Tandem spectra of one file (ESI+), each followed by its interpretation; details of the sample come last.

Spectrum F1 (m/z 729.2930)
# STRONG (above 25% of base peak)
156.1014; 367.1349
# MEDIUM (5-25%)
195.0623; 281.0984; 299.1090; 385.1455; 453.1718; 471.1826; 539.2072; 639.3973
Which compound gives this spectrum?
C32H50NaO17+; most likely C32H50O17 as [M+Na]+. No structure assigned. Class: Carboxylic acids and derivatives. A better scan would help confirm this. Estimated probability 0.93. tR 8.2 min.
Possible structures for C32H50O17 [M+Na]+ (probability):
- CC(O)CC(=O)OC(C)CC(=O)OC(C)CC(=O)OC(C)CC(=O)OC(C)CC(=O)OC(C)CC(=O)OC(C)CC(=O)OC(C)CC(=O)O (in silico) 0.21
- none of these 0.79
Fragment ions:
- 195.0623: C8H12NaO4+
- 281.0984: C12H18NaO6+
- 299.1090: C12H20NaO7+
- 367.1349: C16H24NaO8+
- 385.1455: C16H26NaO9+
- 453.1718: C20H30NaO10+
- 471.1826: C20H32NaO11+
- 539.2072: C24H36NaO12+ (C8H14O5 lost)

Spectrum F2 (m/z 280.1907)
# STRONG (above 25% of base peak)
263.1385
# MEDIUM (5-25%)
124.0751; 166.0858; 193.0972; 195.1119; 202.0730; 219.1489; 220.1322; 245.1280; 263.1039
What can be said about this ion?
Fragments with one fitting formula: 166.0858 C9H12NO2+, 124.0751 C7H10NO+. No formula scored well. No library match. tR 2.2 min.

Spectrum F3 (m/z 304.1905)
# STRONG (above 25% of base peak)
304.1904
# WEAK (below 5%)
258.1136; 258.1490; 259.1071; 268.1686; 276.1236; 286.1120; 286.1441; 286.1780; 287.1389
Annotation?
Best ion formula, uncertain: C18H26NO3+. Another ion of the same compound would help confirm this. tR 3.2 min.

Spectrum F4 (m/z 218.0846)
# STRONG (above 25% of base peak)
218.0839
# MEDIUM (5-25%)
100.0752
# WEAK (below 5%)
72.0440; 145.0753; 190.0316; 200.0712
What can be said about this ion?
Best ion formula, uncertain: C9H16NO3S+. Possibly formed in the source. Estimated probability 0.89. tR 1.3 min.
Fragment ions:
- 72.0440: C3H6NO+ (C6H10O2S lost)
- 100.0752: C5H10NO+ (C4H6O2S lost)
- 218.0839: precursor

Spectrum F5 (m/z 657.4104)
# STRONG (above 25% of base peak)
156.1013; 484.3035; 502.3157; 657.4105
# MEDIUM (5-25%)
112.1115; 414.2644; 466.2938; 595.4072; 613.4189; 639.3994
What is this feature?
Fragments with one fitting formula: 156.1013 C8H14NO2+, 112.1115 C7H14N+. No formula scored well. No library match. tR 6.1 min.

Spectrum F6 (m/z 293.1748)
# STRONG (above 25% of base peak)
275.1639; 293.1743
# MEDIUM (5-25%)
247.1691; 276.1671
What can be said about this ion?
C17H25O4+; most likely C17H24O4 as [M+H]+. No structure assigned. Estimated probability 0.86. tR 8.2 min.
Fragment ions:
- 247.1691: C16H23O2+ (CH2O2 lost)
- 275.1639: C17H23O3+ (H2O lost)
- 293.1743: precursor

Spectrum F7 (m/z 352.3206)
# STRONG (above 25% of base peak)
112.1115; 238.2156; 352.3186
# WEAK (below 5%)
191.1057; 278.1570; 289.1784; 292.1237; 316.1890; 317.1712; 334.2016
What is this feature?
Ion formula C22H42NO2+; adduct and structure open. A better scan would help confirm this. Estimated probability 0.95. tR 6.3 min.
Fragment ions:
- 112.1115: C7H14N+
- 238.2156: C15H28NO+ (C7H14O lost)
- 352.3186: precursor

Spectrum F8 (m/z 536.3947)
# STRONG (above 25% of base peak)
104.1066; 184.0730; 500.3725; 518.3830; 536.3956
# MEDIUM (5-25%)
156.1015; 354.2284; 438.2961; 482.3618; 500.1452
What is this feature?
Losses from the precursor: H2O to 518.3830, 2 H2O to 500.3725, 3 H2O to 482.3618. Fragments with one fitting formula: 156.1015 C8H14NO2+, 104.1066 C5H14NO+. No formula scored well. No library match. tR 8.3 min.

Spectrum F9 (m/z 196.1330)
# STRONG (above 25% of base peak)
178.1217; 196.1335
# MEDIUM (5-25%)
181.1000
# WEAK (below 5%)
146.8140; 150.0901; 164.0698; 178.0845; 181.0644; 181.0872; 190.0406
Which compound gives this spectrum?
Ion formula C11H18NO2+; adduct and structure open. A better scan would help confirm this. Estimated probability 0.98. tR 5.3 min.
Fragment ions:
- 150.0901: C9H12NO+ (C2H6O lost)
- 178.1217: C11H16NO+ (H2O lost)
- 196.1335: precursor

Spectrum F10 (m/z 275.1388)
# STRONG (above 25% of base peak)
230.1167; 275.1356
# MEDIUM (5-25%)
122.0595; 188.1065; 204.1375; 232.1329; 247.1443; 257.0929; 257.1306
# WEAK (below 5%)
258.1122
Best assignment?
Losses from the precursor: NH3 to 258.1122, HNCO to 232.1329, CH3NO to 230.1167. Fragments with one fitting formula: 122.0595 C7H8NO+. No formula scored well. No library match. tR 3.8 min.

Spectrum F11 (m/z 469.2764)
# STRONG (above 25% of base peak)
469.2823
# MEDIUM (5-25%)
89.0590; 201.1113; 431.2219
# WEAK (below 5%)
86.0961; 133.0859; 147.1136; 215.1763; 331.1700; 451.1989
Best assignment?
Fragments with one fitting formula: 89.0590 C4H9O2+, 86.0961 C5H12N+. No formula scored well. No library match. tR 4.9 min.

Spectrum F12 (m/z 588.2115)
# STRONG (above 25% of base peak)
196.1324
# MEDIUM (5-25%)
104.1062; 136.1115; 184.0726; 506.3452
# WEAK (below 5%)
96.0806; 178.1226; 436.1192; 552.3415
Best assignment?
Fragments with one fitting formula: 136.1115 C9H14N+, 104.1062 C5H14NO+. Ranked ion formulas (unconfirmed): C22H38NO17+ 0.13. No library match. tR 6.9 min.

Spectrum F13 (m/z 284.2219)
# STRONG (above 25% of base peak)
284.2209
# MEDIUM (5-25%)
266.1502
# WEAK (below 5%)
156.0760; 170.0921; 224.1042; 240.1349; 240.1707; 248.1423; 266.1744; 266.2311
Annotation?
No formula scored well. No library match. tR 3.0 min.

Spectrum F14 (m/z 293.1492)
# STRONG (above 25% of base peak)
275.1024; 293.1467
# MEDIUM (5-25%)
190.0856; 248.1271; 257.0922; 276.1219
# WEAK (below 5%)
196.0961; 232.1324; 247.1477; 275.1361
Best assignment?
Best ion formula, uncertain: C15H21N2O4+. The call may need more than this one scan. tR 4.1 min.

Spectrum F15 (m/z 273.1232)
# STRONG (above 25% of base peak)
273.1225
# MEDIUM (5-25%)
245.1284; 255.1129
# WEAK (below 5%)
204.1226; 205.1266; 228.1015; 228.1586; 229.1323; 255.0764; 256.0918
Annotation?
C15H17N2O3+; most likely C15H16N2O3 as [M+H]+. No structure assigned. tR 2.9 min.

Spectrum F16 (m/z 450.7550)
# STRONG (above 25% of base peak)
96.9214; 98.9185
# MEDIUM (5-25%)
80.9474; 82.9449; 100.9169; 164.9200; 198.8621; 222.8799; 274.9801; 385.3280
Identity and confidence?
Reads as inorganic or metal-containing ion. Estimated probability 0.80. tR 0.6 min.

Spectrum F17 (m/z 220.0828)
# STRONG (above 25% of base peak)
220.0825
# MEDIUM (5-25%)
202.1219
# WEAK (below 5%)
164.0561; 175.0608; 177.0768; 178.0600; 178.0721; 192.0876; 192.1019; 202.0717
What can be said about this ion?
Ion formula C9H10N5O2+; adduct and structure open. tR 2.8 min.

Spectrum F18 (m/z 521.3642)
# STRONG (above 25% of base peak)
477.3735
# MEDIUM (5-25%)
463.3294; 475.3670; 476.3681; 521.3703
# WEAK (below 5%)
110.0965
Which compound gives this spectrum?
Best ion formula, uncertain: C33H47N2O3+. What was isolated is the M+2 isotope of that ion. tR 7.4 min.

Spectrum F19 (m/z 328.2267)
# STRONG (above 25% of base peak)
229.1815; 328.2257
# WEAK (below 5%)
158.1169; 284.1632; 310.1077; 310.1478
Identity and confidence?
Best ion formula, uncertain: C21H30NO2+. Estimated probability 0.80. tR 5.1 min.
Fragment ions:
- 229.1815: C16H23N+•
- 328.2257: precursor

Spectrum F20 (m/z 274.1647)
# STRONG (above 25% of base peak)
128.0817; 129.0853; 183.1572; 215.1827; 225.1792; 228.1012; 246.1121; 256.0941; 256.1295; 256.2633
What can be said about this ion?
Fragments with one fitting formula: 128.0817 C5H10N3O+. No formula scored well. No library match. tR 4.6 min.

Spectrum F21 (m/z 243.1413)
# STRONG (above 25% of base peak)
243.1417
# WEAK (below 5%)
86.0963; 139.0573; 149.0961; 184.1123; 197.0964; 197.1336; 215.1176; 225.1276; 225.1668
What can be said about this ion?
Fragments with one fitting formula: 86.0963 C5H12N+. No formula scored well. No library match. tR 2.5 min.

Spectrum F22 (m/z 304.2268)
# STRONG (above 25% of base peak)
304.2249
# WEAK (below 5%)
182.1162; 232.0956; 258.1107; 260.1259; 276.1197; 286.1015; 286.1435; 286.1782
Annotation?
Best ion formula, uncertain: C19H30NO2+. tR 4.1 min.

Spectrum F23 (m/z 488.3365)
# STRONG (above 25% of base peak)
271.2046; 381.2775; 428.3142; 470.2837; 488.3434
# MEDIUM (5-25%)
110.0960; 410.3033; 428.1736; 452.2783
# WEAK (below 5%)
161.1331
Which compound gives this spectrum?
Losses from the precursor: C2H4O2 to 428.3142. Fragments with one fitting formula: 110.0960 C7H12N+. No formula scored well. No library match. tR 6.8 min.

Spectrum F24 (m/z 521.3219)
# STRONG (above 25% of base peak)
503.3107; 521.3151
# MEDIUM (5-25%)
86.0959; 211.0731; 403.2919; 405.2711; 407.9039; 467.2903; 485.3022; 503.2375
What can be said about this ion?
Losses from the precursor: H2O to 503.3107. Fragments with one fitting formula: 86.0959 C5H12N+. No formula scored well. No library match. tR 5.5 min.

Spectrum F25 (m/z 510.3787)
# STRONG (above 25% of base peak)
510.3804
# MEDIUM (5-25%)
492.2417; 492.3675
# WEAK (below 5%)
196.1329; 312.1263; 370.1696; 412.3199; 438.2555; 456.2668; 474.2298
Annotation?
Losses from the precursor: H2O to 492.3675. No formula scored well. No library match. tR 8.7 min.

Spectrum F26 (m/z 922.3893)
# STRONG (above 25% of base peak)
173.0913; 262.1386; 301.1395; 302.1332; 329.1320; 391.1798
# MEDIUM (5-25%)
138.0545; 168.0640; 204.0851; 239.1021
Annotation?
Likely (NAG)(anNAM)-AemA, CC(=O)NC1C(OC2C3COC(O3)C(NC(C)=O)C2OC(C)C(=O)NC(C)C(=O)NC(CCC(=O)NC(CCCC(N)C(=O)O)C(=O)NC(C)C(=O)O)C(=O)O)OC(CO)C(O)C1O or a close isomer (C37H59N7O20, [M+H]+). Estimated probability 0.89. tR 2.1 min.
Possible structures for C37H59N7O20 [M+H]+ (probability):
- (NAG)(anNAM)-AemA, CC(=O)NC1C(OC2C3COC(O3)C(NC(C)=O)C2OC(C)C(=O)NC(C)C(=O)NC(CCC(=O)NC(CCCC(N)C(=O)O)C(=O)NC(C)C(=O)O)C(=O)O)OC(CO)C(O)C1O 0.23
- CC(=O)NC1C(OC2C3COC(O3)C(NC(C)=O)C2OC(C)C(=O)NC(C)C(=O)NC(CCC(=O)O)C(=O)NC(CCCC(N)C(=O)O)C(=O)NC(C)C(=O)O)OC(CO)C(O)C1O 0.04
- none of these 0.73
Fragment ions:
- 138.0545: C7H8NO2+
- 168.0640: C8H10NO3+
- 173.0913: C7H13N2O3+
- 204.0851: C8H14NO5+
- 262.1386: C10H20N3O5+
- 301.1395: C14H17N6O2+
- 302.1332: C12H20N3O6+

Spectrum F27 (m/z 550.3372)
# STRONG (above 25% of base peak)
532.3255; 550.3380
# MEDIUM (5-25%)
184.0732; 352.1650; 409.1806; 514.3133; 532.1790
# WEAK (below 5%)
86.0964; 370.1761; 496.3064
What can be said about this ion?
Losses from the precursor: H2O to 532.3255, 2 H2O to 514.3133. Fragments with one fitting formula: 86.0964 C5H12N+. No formula scored well. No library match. tR 4.7 min.

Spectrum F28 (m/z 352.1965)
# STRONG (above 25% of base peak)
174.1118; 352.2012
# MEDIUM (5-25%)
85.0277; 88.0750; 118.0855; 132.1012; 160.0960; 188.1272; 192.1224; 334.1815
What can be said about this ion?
Ranked ion formulas (unconfirmed): C15H30NO8+ 0.80. Under C15H30NO8+: fragments: 192.1224 C8H18NO4+, 188.1272 C9H18NO3+, 174.1118 C8H16NO3+, 160.0960 C7H14NO3+, 85.0277 C4H5O2+. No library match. tR 0.9 min.

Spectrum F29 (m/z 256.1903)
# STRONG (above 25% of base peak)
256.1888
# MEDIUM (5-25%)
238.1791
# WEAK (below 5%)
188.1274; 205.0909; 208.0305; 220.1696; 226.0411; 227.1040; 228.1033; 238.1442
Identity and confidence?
Best ion formula, uncertain: C14H26NO3+. Estimated probability 0.83. tR 3.7 min.
Fragment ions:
- 188.1274: C9H18NO3+ (C5H8 lost)
- 220.1696: C14H22NO+ (2 H2O lost)
- 238.1791: C14H24NO2+ (H2O lost)
- 256.1888: precursor

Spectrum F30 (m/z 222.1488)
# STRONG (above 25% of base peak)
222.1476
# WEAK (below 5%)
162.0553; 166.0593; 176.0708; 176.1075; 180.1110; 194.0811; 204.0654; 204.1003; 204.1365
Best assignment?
Best ion formula, uncertain: C13H20NO2+. tR 1.2 min.

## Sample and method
Source given for the study: environmental samples
Instrument: LTQ Orbitrap Elite
Study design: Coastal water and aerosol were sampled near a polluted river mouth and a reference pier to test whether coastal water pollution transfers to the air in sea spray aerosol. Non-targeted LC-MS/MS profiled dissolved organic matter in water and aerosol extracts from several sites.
Sample metadata: setting: surf zone; material: seawater or river water; extract: PPL solid-phase extraction; latitude and longitude as deposited: 32.87 N, 117.26 W; method: LC-MS/MS positive mode, LTQ Orbitrap Elite
Dataset: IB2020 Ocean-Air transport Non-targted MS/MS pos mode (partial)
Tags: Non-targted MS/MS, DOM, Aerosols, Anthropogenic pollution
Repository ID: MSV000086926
